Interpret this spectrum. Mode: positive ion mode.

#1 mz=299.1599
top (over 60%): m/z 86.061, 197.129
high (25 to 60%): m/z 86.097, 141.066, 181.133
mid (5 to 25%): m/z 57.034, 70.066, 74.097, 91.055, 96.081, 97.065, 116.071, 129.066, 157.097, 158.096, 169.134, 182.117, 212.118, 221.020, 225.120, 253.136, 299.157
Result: Losses from the precursor: C8H13NO5 to 96.081. Low-mass fragments fit 169.134 C9H17N2O+, 157.097 C7H13N2O2+, 129.066 C5H9N2O2+, 116.071 C5H10NO2+, 97.065 C6H9O+, 96.081 C6H10N+, 91.055 C7H7+, 86.097 C5H12N+, 86.061 C4H8NO+, 74.097 C4H12N+, 70.066 C4H8N+, 57.034 C3H5O+. No formula scored well. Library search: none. RT = 2.0 min

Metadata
Organism: Bacillus subtilis
Sample: treatment: asulam
Study: ChemProp2-Xenobiotic Metabolism
